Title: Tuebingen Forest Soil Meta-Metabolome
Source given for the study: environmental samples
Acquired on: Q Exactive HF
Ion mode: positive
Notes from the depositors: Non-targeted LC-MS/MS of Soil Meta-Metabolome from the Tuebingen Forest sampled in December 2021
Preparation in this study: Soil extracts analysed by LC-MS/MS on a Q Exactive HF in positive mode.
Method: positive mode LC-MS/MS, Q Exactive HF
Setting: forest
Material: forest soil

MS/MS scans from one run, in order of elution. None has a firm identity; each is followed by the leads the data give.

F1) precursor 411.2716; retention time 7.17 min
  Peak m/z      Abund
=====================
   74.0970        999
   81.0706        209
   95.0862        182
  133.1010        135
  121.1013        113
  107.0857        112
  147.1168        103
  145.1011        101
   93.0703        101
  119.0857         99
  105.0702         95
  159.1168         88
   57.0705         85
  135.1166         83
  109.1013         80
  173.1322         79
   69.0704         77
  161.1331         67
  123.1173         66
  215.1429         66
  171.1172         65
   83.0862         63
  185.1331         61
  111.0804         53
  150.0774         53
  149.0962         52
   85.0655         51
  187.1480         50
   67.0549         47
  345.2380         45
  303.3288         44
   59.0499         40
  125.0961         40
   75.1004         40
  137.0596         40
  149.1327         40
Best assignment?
Low-mass fragments fit 171.1172 C13H15+, 161.1331 C12H17+, 150.0774 C6H8N5+, 149.0962 C10H13O+, 119.0857 C9H11+, 111.0804 C7H11O+, 109.1013 C8H13+, 107.0857 C8H11+, 105.0702 C8H9+, 93.0703 C7H9+.

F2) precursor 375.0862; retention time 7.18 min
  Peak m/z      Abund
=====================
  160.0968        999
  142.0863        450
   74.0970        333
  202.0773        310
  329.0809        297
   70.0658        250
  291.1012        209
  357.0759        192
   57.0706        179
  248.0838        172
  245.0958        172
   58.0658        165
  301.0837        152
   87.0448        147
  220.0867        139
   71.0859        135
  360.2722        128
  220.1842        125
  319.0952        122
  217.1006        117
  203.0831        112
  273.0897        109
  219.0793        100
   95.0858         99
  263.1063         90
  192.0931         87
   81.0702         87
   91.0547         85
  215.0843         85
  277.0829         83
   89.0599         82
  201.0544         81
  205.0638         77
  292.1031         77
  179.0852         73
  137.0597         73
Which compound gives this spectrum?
Neutral losses: H2O to 357.0759, CH2O2 to 329.0809. Low-mass fragments fit 160.0968 C7H14NO3+, 142.0863 C7H12NO2+, 95.0858 C7H11+, 91.0547 C7H7+, 89.0599 C4H9O2+, 81.0702 C6H9+, 71.0859 C5H11+.

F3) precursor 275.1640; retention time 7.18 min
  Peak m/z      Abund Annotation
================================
  275.1652        999 precursor
  121.1014        697
  217.1950        563
   93.0705        493    C7H9+
  229.1590        484 C16H21O+ loss of CH2O2
  231.1749        436 C16H23O+ loss of CO2
  109.1017        430   C8H13+
   95.0861        420   C7H11+
  123.0807        409  C8H11O+
  147.0802        397 C10H11O+
  107.0496        373   C7H7O+
   81.0704        366    C6H9+
  135.1170        355
  191.1792        341 C14H23+ loss of C3O3
  109.0652        328   C7H9O+
   97.0651        289   C6H9O+
  107.0860        287   C8H11+
  147.1167        261
  173.0958        229 C12H13O+
  133.1012        217
  161.1319        216  C12H17+
  218.9384        212
  119.0858        211   C9H11+
   69.0704        204    C5H9+
  123.1167        200
  105.0700        196    C8H9+
  121.0648        194   C8H9O+
  213.1631        182 C16H21+ loss of CH2O3
  173.1325        180  C13H17+
  133.0646        165   C9H9O+
  149.1324        160  C11H17+
  145.1010        151
  131.0853        144  C10H11+
  149.0592        142  C9H9O2+
   91.0547        134    C7H7+
  159.0806        132 C11H11O+
What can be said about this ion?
C17H23O3+; most likely C17H22O3 as [M+H]+. No structure assigned. (p = 0.73).
Ranked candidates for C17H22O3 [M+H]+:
- 0.26 Podocarpic acid, CC1(C(=O)O)CCCC2(C)c3cc(O)ccc3CCC12
- 0.74 not listed

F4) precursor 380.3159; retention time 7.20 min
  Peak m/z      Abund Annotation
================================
  191.1794        999  C14H23+
   95.0496        783   C6H7O+
   74.0970        458  C4H12N+
   76.0763        283 C3H10NO+
  305.2475        272 C20H33O2+ loss of C3H9NO
  243.2103        237
  287.2369        222 C20H31O+ loss of C3H11NO2
   95.0859        214   C7H11+
   81.0704        184    C6H9+
  192.1830        165
  141.0907        148 C8H13O2+
  109.1016        140   C8H13+
  119.0860        135   C9H11+
  107.0858        122   C8H11+
  189.1642        118  C14H21+
  261.2223        110 C18H29O+
  121.1018        103
  137.1326        101  C10H17+
  269.2262        100  C20H29+
  149.1324         99  C11H17+
  135.1170         94
  173.1321         86  C13H17+
   57.0706         85    C4H9+
  101.0599         84  C5H9O2+
  155.1066         83 C9H15O2+
   69.0706         80    C5H9+
  133.1009         80
   99.0808         79  C6H11O+
   58.0658         73   C3H8N+
  187.1481         72  C14H19+
  159.1168         71
  145.1012         69
  288.2394         68
  123.1171         67
  217.1953         66  C16H25+
  161.1327         64  C12H17+
Annotation?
Tentative composition C23H42NO3+. (p = 0.82)

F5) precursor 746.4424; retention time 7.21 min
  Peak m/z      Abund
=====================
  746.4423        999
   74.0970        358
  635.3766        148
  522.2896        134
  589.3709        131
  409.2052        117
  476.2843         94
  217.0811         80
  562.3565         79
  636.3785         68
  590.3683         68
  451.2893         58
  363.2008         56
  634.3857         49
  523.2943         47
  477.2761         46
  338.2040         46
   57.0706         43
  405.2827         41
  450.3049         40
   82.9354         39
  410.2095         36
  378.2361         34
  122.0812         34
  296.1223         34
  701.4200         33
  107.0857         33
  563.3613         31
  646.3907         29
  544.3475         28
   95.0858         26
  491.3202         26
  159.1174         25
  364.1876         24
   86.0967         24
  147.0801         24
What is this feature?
Low-mass fragments fit 122.0812 C4H12NO3+, 107.0857 C8H11+, 95.0858 C7H11+, 86.0967 C5H12N+.

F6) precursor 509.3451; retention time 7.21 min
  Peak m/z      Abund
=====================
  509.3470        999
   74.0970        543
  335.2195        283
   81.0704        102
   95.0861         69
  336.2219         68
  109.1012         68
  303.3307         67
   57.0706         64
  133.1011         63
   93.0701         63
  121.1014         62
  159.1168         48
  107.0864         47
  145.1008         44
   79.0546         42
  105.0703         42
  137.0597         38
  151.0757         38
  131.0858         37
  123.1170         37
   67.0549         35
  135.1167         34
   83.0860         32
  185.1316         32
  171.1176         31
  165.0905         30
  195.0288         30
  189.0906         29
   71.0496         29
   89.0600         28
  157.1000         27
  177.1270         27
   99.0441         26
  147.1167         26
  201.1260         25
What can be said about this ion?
Low-mass fragments fit 151.0757 C9H11O2+, 131.0858 C10H11+, 109.1012 C8H13+, 105.0703 C8H9+, 95.0861 C7H11+, 93.0701 C7H9+, 89.0600 C4H9O2+, 83.0860 C6H11+, 81.0704 C6H9+, 79.0546 C6H7+, 74.0970 C4H12N+, 71.0496 C4H7O+.

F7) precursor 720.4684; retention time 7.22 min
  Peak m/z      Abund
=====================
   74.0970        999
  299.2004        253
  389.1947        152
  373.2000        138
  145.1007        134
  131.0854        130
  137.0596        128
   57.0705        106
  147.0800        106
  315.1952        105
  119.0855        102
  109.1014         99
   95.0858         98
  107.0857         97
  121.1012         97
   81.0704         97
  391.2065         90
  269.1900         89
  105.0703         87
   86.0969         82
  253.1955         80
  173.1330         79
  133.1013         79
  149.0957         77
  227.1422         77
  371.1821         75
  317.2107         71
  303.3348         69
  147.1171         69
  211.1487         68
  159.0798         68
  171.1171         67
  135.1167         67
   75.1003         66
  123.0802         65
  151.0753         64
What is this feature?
Low-mass fragments fit 173.1330 C13H17+, 171.1171 C13H15+, 131.0854 C10H11+, 123.0802 C8H11O+, 119.0855 C9H11+, 109.1014 C8H13+, 107.0857 C8H11+, 105.0703 C8H9+, 95.0858 C7H11+, 86.0969 C5H12N+, 81.0704 C6H9+, 74.0970 C4H12N+.

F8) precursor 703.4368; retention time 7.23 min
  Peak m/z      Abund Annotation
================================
  703.4388        999 precursor
   74.0970        640  C4H12N+
  479.2835        151
  592.3697        136 C29H54NO11+
  366.1998        117
  546.3624        107
  433.2804        103 C22H41O8+
  373.1971         85 C17H29N2O7+
   57.0705         70    C4H9+
  109.1016         69   C8H13+
  591.3800         67
  107.0858         66   C8H11+
  320.1945         66
   81.0702         63    C6H9+
   95.0857         62   C7H11+
  434.2800         58
  317.2104         57
  121.1015         57
  133.1013         56
  131.0856         54  C10H11+
   86.0968         52  C5H12N+
  159.1169         51
  603.3749         50 C31H55O11+
  137.0598         50  C8H9O2+
  299.2008         50 C20H27O2+
  175.1120         49 C12H15O+
  269.1906         48 C19H25O+
  547.3649         46
  147.0806         45 C10H11O+
  145.1010         45
  119.0850         45   C9H11+
  353.1724         45
   93.0701         45    C7H9+
  303.3148         44
  147.1162         43
  157.1021         41  C12H13+
Identity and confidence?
Tentative composition C35H63N2O12+. This ion alone may not settle the call. (p = 0.73)

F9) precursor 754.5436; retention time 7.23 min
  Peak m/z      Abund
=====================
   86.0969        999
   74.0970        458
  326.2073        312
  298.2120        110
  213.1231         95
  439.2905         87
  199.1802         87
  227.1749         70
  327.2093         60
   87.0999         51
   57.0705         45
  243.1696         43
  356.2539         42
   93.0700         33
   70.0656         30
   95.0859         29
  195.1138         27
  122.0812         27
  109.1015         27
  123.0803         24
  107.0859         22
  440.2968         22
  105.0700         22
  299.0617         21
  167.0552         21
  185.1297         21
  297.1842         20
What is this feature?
Low-mass fragments fit 86.0969 C5H12N+, 74.0970 C4H12N+. Possible markers: 86.0969 (leucine or isoleucine immonium).

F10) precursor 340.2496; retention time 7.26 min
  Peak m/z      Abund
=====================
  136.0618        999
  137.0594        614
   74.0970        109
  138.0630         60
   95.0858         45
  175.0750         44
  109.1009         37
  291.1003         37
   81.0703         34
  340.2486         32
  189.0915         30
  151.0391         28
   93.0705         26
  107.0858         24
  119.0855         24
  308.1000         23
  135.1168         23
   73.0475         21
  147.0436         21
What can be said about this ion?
Low-mass fragments fit 136.0618 C5H6N5+, 74.0970 C4H12N+. Possible markers: 136.0618 (protonated adenine).

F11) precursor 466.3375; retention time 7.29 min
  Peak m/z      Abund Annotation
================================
   74.0971        999  C4H12N+
  160.0968        641 C7H14NO3+
  142.0865        399 C7H12NO2+
   95.0858        309   C7H11+
  448.3254        268
   57.0706        254    C4H9+
   89.0601        235  C4H9O2+
   81.0703        232    C6H9+
   93.0703        228    C7H9+
  121.1012        220
  107.0858        220   C8H11+
  133.1012        216
  145.1008        207
   71.0861        188   C5H11+
   87.0445        187  C4H7O2+
  109.1014        178   C8H13+
   70.0658        177   C4H8N+
   69.0704        169    C5H9+
  161.1323        155  C12H17+
  135.1164        154
  119.0856        153   C9H11+
  123.1168        141
  173.1326        133  C13H17+
   59.0498        119   C3H7O+
  149.0958        118 C10H13O+
  159.1171        112
  105.0700        111    C8H9+
  199.1475        108  C15H19+
   67.0546        106    C5H7+
  135.0806        104  C9H11O+
  171.1173        101  C13H15+
  131.0858        101  C10H11+
  147.1169        101
   79.0547         91    C6H7+
  123.0809         91  C8H11O+
  157.1022         91  C12H13+
Best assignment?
Tentative composition C23H48NO8+. (p = 0.69)

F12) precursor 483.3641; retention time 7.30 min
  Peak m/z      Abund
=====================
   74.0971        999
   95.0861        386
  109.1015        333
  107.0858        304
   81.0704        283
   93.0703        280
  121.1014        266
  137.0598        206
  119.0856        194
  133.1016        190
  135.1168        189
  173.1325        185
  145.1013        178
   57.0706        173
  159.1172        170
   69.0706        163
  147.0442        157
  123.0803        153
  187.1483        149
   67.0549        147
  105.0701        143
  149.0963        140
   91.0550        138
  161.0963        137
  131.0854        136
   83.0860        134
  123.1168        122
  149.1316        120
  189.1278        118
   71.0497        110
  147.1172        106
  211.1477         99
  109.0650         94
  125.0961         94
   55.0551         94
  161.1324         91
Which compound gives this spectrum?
Low-mass fragments fit 173.1325 C13H17+, 161.1324 C12H17+, 149.0963 C10H13O+, 137.0598 C8H9O2+, 131.0854 C10H11+, 125.0961 C8H13O+, 123.0803 C8H11O+, 119.0856 C9H11+, 109.1015 C8H13+, 109.0650 C7H9O+, 107.0858 C8H11+, 105.0701 C8H9+, 93.0703 C7H9+, 83.0860 C6H11+, 81.0704 C6H9+, 71.0497 C4H7O+.

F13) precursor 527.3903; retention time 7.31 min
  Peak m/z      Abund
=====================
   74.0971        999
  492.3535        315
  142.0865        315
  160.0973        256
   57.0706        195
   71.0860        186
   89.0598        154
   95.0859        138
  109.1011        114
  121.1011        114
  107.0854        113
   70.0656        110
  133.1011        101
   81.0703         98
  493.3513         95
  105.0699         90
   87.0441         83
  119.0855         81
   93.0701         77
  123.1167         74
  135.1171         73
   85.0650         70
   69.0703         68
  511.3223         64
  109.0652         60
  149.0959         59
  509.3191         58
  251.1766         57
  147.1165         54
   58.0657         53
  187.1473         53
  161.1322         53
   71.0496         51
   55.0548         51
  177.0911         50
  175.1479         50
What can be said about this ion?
Neutral losses: H2O + NH3 to 492.3535. Low-mass fragments fit 161.1322 C12H17+, 160.0973 C7H14NO3+, 149.0959 C10H13O+, 142.0865 C7H12NO2+, 119.0855 C9H11+, 109.1011 C8H13+, 109.0652 C7H9O+, 107.0854 C8H11+, 105.0699 C8H9+, 95.0859 C7H11+, 93.0701 C7H9+, 89.0598 C4H9O2+, 87.0441 C4H7O2+, 85.0650 C5H9O+, 81.0703 C6H9+, 71.0860 C5H11+, 71.0496 C4H7O+, 70.0656 C4H8N+, 69.0703 C5H9+. Possible markers: 89.0598 (polyethylene glycol unit).

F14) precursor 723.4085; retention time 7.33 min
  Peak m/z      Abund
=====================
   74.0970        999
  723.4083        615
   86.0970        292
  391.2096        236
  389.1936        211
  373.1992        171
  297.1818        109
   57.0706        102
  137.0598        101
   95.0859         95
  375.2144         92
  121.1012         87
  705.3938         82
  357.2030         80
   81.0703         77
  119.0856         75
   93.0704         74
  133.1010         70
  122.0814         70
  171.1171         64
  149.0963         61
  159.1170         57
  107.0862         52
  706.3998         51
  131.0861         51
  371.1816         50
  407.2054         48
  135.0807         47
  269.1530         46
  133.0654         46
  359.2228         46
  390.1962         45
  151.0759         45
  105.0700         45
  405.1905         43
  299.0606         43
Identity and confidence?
Low-mass fragments fit 171.1171 C13H15+, 149.0963 C10H13O+, 137.0598 C8H9O2+, 131.0861 C10H11+, 122.0814 C4H12NO3+, 119.0856 C9H11+, 95.0859 C7H11+, 93.0704 C7H9+, 86.0970 C5H12N+, 81.0703 C6H9+. Possible markers: 86.0970 (leucine or isoleucine immonium).

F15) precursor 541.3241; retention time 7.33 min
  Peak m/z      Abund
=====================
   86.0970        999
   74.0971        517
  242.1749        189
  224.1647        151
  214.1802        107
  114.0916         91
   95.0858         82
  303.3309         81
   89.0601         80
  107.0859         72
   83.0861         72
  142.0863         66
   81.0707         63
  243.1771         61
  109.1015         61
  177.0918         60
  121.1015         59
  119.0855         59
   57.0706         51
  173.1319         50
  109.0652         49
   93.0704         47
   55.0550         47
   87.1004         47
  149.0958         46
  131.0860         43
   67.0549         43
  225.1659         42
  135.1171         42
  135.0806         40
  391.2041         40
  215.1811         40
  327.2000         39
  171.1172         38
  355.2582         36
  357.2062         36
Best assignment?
Low-mass fragments fit 142.0863 C7H12NO2+, 119.0855 C9H11+, 114.0916 C6H12NO+, 109.1015 C8H13+, 107.0859 C8H11+, 95.0858 C7H11+, 89.0601 C4H9O2+, 86.0970 C5H12N+. Possible markers: 86.0970 (leucine or isoleucine immonium).

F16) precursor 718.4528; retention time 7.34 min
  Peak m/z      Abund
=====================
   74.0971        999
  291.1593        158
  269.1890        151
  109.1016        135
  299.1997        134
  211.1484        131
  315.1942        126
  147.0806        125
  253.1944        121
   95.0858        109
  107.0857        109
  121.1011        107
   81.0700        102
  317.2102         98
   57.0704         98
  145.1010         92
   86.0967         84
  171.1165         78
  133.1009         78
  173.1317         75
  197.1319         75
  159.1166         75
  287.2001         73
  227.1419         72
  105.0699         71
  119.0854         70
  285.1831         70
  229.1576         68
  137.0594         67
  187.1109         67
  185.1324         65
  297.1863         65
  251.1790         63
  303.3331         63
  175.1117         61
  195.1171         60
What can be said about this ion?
Low-mass fragments fit 171.1165 C13H15+, 119.0854 C9H11+, 109.1016 C8H13+, 107.0857 C8H11+, 105.0699 C8H9+, 95.0858 C7H11+, 86.0967 C5H12N+, 81.0700 C6H9+, 57.0704 C4H9+.
